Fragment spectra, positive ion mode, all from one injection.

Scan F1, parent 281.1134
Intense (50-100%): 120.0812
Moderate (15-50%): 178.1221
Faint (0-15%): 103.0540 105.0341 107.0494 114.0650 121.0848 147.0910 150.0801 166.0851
Ion C13H17N2O5+, likely [M+H]+ of C13H16N2O5; structure open. A better scan would help confirm this. It comes off at 1.1 min.
Annotated peaks: 103.0540 = C8H7+ | 105.0341 = C7H5O+ | 107.0494 = C7H7O+ | 120.0812 = C8H10N+ | 178.1221 = C11H16NO+

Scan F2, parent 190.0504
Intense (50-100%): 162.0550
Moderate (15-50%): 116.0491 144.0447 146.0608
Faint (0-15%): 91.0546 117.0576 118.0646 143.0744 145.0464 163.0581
[M+H]+ of C10H7NO3, probably Kynurenic acid, O=C(O)c1cc(=O)c2ccccc2[nH]1. Class: Quinolines and derivatives. It comes off at 1.3 min.
Annotated peaks: 91.0546 = C7H7+ loss of C3HNO3 | 116.0491 = C8H6N+ loss of C2H2O3 | 118.0646 = C8H8N+ loss of C2O3 | 144.0447 = C9H6NO+ loss of CH2O2 | 146.0608 = C9H8NO+ loss of CO2 | 162.0550 = C9H8NO2+ loss of CO
Candidates for C10H7NO3 [M+H]+, with the chance of each: Kynurenic acid, O=C(O)c1cc(=O)c2ccccc2[nH]1 (0.75) | 8-hydroxy-2-quinolinecarboxylic acid, O=C(O)c1ccc2cccc(O)c2n1 (0.05) | not listed (0.20)

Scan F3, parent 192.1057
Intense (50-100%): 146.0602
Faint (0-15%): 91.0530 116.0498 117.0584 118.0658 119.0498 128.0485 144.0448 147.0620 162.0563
Best ion formula, uncertain: C8H18NO2S+. This spectrum alone may not be enough to confirm it. Some main peaks are unassigned, so the spectrum may be mixed. It comes off at 1.4 min.

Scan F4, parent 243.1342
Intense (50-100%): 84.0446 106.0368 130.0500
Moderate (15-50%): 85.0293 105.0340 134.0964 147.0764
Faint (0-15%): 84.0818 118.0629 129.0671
Best ion formula, uncertain: C11H19N2O4+. It comes off at 1.4 min.
Annotated peaks: 84.0446 = C4H6NO+ | 84.0818 = C5H10N+ | 85.0293 = C4H5O2+ | 105.0340 = C7H5O+ | 130.0500 = C5H8NO3+ | 134.0964 = C9H12N+ | 147.0764 = C5H11N2O3+ loss of C6H8O

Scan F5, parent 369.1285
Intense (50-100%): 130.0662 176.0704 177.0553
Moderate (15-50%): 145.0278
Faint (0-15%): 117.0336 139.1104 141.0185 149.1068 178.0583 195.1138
Ion C16H21N2O8+, likely [M+NH4]+ of C16H17NO8; structure open. It comes off at 2.2 min.
Annotated peaks: 117.0336 = C8H5O+ | 130.0662 = C9H8N+ | 141.0185 = C6H5O4+ | 145.0278 = C9H5O2+ | 149.1068 = C9H13N2+ | 176.0704 = C10H10NO2+ | 177.0553 = C10H9O3+ | 195.1138 = C10H15N2O2+
Candidates for C16H17NO8 [M+NH4]+, with the chance of each: Indolylacetylglucuronide, O=C(Cc1c[nH]c2ccccc12)OC1OC(C(=O)O)C(O)C(O)C1O (0.13) | O=C(O)Cc1cn(C2OC(C(=O)O)C(O)C(O)C2O)c2ccccc12 (in silico) (0.04) | not listed (0.83)

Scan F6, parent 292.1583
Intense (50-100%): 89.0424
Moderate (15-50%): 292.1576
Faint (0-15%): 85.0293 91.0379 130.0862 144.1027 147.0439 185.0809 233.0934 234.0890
Best ion formula, uncertain: C13H26NO4S+. It comes off at 2.5 min.
Annotated peaks: 85.0293 = C4H5O2+ | 89.0424 = C4H9S+ | 130.0862 = C6H12NO2+ | 144.1027 = C7H14NO2+ | 147.0439 = C9H7O2+ | 185.0809 = C9H13O4+ | 292.1576 = precursor

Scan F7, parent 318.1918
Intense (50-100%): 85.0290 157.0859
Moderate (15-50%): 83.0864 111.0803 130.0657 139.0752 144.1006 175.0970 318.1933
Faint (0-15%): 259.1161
A weak lead: CAR 8:1;O2, C15H27NO6, [M+H]+. It comes off at 2.5 min.
Annotated peaks: 83.0864 = C6H11+ | 85.0290 = C4H5O2+ | 111.0803 = C7H11O+ | 130.0657 = C9H8N+ | 139.0752 = C8H11O2+ | 157.0859 = C8H13O3+ | 175.0970 = C8H15O4+ | 318.1933 = precursor

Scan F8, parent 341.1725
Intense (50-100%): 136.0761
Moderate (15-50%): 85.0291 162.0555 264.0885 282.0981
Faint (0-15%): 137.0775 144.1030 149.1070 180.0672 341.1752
Precursor loses C3H9N to 282.0981. Fragments with one fitting formula: 149.1070 C9H13N2+, 136.0761 C8H10NO+, 85.0291 C4H5O2+. Formula candidates: C17H21N6O2+ (60% of fragment height). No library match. It comes off at 2.6 min.

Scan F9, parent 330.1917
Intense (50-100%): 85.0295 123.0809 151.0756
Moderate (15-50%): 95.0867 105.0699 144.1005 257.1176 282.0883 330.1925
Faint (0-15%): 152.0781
Fragments with one fitting formula: 123.0809 C8H11O+, 105.0699 C8H9+. No confident formula. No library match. It comes off at 2.7 min.

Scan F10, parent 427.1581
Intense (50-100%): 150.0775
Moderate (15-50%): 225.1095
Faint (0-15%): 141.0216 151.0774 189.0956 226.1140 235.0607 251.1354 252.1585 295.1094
[M+H]+ of C16H22N6O8; best candidate, uncertain: CC(O)C(NC(=O)N(C)c1ncnc2c1ncn2C1OC(CO)C(O)C1O)C(=O)O. It comes off at 2.7 min.
Annotated peaks: 150.0775 = C6H8N5+ | 235.0607 = C12H11O5+ | 251.1354 = C8H19N4O5+
Candidates for C16H22N6O8 [M+H]+, with the chance of each: CC(O)C(NC(=O)N(C)c1ncnc2c1ncn2C1OC(CO)C(O)C1O)C(=O)O (0.53) | not listed (0.47)

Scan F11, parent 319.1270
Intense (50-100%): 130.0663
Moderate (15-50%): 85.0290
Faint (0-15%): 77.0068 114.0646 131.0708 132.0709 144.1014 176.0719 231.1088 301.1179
Ion C14H20N2NaO5+, likely [M+Na]+ of C14H20N2O5; structure open. This ion alone may not settle the call. It comes off at 2.7 min.
Annotated peaks: 85.0290 = C4H5O2+ | 130.0663 = C9H8N+ | 144.1014 = C7H14NO2+ | 176.0719 = C10H10NO2+

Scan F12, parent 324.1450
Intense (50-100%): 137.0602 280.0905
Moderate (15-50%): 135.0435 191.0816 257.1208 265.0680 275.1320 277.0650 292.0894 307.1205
Ion C16H22NO6+, likely [M+NH4]+ of C16H18O6; structure open. Some main peaks are unassigned, so the spectrum may be mixed. It comes off at 2.7 min.

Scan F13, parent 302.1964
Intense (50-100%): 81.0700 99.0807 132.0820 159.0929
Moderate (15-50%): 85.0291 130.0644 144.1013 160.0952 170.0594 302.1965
Ion C15H28NO5+, likely [M+H]+ of C15H27NO5; structure open. A better scan would help confirm this. It comes off at 2.7 min.
Annotated peaks: 81.0700 = C6H9+ | 85.0291 = C4H5O2+ | 99.0807 = C6H11O+ | 132.0820 = C9H10N+ | 144.1013 = C7H14NO2+ | 302.1965 = precursor
Candidates for C15H27NO5 [M+H]+, with the chance of each: CC1CCCC(CC(=O)OC(CC(=O)[O-])C[N+](C)(C)C)O1 (in silico) (0.10) | not listed (0.90)

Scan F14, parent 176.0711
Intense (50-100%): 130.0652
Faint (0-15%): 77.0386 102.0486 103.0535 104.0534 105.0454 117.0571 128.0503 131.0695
[M+H]+ of C10H9NO2, probably Indole-3-acetic acid, O=C(O)Cc1c[nH]c2ccccc12. Class: Indoles and derivatives. It comes off at 2.8 min.
Annotated peaks: 103.0535 = C8H7+ loss of C2H3NO2 | 130.0652 = C9H8N+ indolylmethyl (quinolinium)
Candidates for C10H9NO2 [M+H]+, with the chance of each: Indole-3-acetic acid, O=C(O)Cc1c[nH]c2ccccc12 (0.71) | not listed (0.29)

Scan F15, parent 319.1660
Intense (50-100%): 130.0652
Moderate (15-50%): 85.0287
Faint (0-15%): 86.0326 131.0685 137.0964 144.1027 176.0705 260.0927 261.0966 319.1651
[M+H]+ of C17H22N2O4; best candidate, uncertain: C[N+](C)(C)CC(CC(=O)[O-])OC(=O)Cc1c[nH]c2ccccc12. It comes off at 2.9 min.
Annotated peaks: 85.0287 = C4H5O2+ | 130.0652 = C9H8N+ | 144.1027 = C7H14NO2+ | 176.0705 = C10H10NO2+ | 319.1651 = precursor
Candidates for C17H22N2O4 [M+H]+, with the chance of each: C[N+](C)(C)CC(CC(=O)[O-])OC(=O)Cc1c[nH]c2ccccc12 (0.64) | not listed (0.36)

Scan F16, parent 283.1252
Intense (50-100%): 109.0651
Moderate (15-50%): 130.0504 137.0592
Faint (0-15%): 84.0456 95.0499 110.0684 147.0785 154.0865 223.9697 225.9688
Fragments with one fitting formula: 154.0865 C8H12NO2+, 130.0504 C5H8NO3+, 109.0651 C7H9O+. No confident formula. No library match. It comes off at 2.9 min.

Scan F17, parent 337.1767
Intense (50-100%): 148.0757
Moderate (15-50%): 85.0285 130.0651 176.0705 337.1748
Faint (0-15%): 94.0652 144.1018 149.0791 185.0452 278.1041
Best ion formula, uncertain: C17H25N2O5+. It comes off at 2.9 min.
Annotated peaks: 85.0285 = C4H5O2+ | 130.0651 = C9H8N+ | 144.1018 = C7H14NO2+ | 148.0757 = C9H10NO+ | 176.0705 = C10H10NO2+ | 185.0452 = C8H9O5+ | 337.1748 = precursor
Candidates for C17H24N2O5 [M+H]+, with the chance of each: C[N+](C)(C)CC(CC(=O)[O-])OC(=O)CCC(=O)Nc1ccccc1 (in silico) (0.14) | not listed (0.86)

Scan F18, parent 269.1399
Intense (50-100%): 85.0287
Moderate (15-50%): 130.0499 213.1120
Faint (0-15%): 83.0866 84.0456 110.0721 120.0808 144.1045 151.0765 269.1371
Fragments with one fitting formula: 120.0808 C8H10N+, 85.0287 C4H5O2+. No confident formula. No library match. It comes off at 2.9 min.

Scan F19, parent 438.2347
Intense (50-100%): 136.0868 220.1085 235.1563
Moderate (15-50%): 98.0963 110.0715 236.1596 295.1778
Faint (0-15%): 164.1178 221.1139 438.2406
Fragments with one fitting formula: 136.0868 C7H10N3+, 110.0715 C5H8N3+, 98.0963 C6H12N+. No confident formula. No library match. It comes off at 2.9 min.

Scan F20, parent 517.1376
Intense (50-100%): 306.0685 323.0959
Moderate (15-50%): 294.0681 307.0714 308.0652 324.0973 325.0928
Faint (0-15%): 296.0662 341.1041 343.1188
Best ion formula, uncertain: C25H26ClN2O8+. It comes off at 2.9 min.
Annotated peaks: 294.0681 = C18H13ClNO+ | 306.0685 = C19H13ClNO+ | 323.0959 = C19H16ClN2O+ | 325.0928 = C15H17O8+ | 343.1188 = C19H19O6+

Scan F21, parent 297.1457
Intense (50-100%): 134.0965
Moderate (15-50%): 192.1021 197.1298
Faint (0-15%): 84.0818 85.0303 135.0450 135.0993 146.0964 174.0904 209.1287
Best ion formula, uncertain: C14H21N2O5+. It comes off at 3.0 min.
Annotated peaks: 84.0818 = C5H10N+ | 134.0965 = C9H12N+ | 135.0450 = C8H7O2+ | 146.0964 = C10H12N+ | 192.1021 = C11H14NO2+ | 197.1298 = C10H17N2O2+ | 209.1287 = C11H17N2O2+ loss of C3H4O3

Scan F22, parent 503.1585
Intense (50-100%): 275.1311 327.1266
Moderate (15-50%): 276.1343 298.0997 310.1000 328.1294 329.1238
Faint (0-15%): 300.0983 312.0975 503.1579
Tentatively O=C(O)C1OC(Oc2cnc3c(c2)CCc2cc(Cl)ccc2C3=C2CCNCC2)C(O)C(O)C1O or a related isomer (C25H27ClN2O7, [M+H]+). It comes off at 3.1 min.
Annotated peaks: 275.1311 = C16H20ClN2+ | 298.0997 = C18H17ClNO+ | 310.1000 = C19H17ClNO+ | 327.1266 = C19H20ClN2O+ | 503.1579 = precursor
Candidates for C25H27ClN2O7 [M+H]+, with the chance of each: O=C(O)C1OC(Oc2cnc3c(c2)CCc2cc(Cl)ccc2C3=C2CCNCC2)C(O)C(O)C1O (0.54) | not listed (0.46)

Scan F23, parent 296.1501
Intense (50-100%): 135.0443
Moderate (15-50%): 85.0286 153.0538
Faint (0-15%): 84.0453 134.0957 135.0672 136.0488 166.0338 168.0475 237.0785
The ion is C15H22NO5+. A better scan would help confirm this. It comes off at 3.1 min.
Annotated peaks: 84.0453 = C4H6NO+ | 85.0286 = C4H5O2+ | 135.0443 = C8H7O2+

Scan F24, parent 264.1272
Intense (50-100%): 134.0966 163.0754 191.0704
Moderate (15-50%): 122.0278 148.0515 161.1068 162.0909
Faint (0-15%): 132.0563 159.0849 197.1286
Fragments with one fitting formula: 134.0966 C9H12N+, 132.0563 C7H6N3+. No confident formula. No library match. It comes off at 3.1 min.

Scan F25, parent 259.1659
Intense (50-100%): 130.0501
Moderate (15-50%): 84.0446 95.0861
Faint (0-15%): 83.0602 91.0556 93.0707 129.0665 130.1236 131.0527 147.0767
Tentatively 4-methylhexanoylglutamine, CCC(C)CCC(=O)NC(CCC(N)=O)C(=O)O or a related isomer (C12H22N2O4, [M+H]+). It comes off at 3.2 min.
Annotated peaks: 83.0602 = C4H7N2+ | 84.0446 = C4H6NO+ | 93.0707 = C7H9+ | 95.0861 = C7H11+ | 129.0665 = C5H9N2O2+ | 130.0501 = C5H8NO3+ | 130.1236 = C7H16NO+ | 147.0767 = C5H11N2O3+
Candidates for C12H22N2O4 [M+H]+, with the chance of each: Gln-C7:0, CCCCCCC(=O)NC(CCC(N)=O)C(=O)O (0.30) | 4-methylhexanoylglutamine, CCC(C)CCC(=O)NC(CCC(N)=O)C(=O)O (0.14) | CC(C)CCCC(=O)NC(CCC(N)=O)C(=O)O (in silico) (0.04) | not listed (0.52)

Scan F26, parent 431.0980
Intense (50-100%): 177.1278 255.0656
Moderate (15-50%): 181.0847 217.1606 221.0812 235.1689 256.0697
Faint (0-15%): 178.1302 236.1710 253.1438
Best ion formula, uncertain: C21H19O10+. A better scan would help confirm this. It comes off at 3.2 min.

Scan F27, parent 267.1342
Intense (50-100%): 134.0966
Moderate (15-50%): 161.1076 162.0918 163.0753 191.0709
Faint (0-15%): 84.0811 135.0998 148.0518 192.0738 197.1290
Best ion formula, uncertain: C13H19N2O4+. This spectrum alone may not be enough to confirm it. It comes off at 3.2 min.
Annotated peaks: 84.0811 = C5H10N+ | 134.0966 = C9H12N+ | 161.1076 = C10H13N2+ | 162.0918 = C10H12NO+ | 163.0753 = C10H11O2+ | 191.0709 = C11H11O3+ loss of C2H8N2O | 197.1290 = C10H17N2O2+ loss of C3H2O2
Candidates for C13H18N2O4 [M+H]+, with the chance of each: COC(=O)c1cc(NC(CC(C)C)C(=O)O)ccn1 (0.11) | COC(=O)c1ccc(NC(CC(C)C)C(=O)O)cn1 (in silico) (0.09) | not listed (0.80)

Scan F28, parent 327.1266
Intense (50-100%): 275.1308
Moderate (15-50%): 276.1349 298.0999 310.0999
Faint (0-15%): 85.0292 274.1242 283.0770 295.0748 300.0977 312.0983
Ion C19H20ClN2O+, likely [M+H]+ of C19H19ClN2O; structure open. It comes off at 3.2 min.

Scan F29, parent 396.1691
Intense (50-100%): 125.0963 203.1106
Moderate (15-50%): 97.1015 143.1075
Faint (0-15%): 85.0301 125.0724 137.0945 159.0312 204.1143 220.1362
Best ion formula, uncertain: C16H30NO8S+. It comes off at 3.3 min.
Annotated peaks: 97.1015 = C7H13+ | 125.0963 = C8H13O+ | 143.1075 = C8H15O2+ | 203.1106 = C10H19O2S+ | 220.1362 = C10H22NO2S+

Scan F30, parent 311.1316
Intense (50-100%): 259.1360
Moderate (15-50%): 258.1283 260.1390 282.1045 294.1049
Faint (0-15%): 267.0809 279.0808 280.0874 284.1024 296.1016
[M+H]+ of C19H19ClN2, probably Desloratadine, Clc1ccc2c(c1)CCc1cccnc1C2=C1CCNCC1. Class: Benzazepines. It comes off at 3.3 min.
Annotated peaks: 259.1360 = C19H17N+• | 267.0809 = C17H14ClN+• | 279.0808 = C18H14ClN+• | 282.1045 = C18H17ClN+ loss of CH3N | 294.1049 = C19H17ClN+ loss of NH3
Candidates for C19H19ClN2 [M+H]+, with the chance of each: Desloratadine, Clc1ccc2c(c1)CCc1cccnc1C2=C1CCNCC1 (0.83) | Clc1ccc2c(c1)CCc1ccncc1C2=C1CCNCC1 (0.04) | not listed (0.13)

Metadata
Organism: Homo sapiens
MS platform: maXis
Material: urine
Treatment: storage in fridge for 24 hours
Title: Urine Storage Study 5.16.22
Keywords: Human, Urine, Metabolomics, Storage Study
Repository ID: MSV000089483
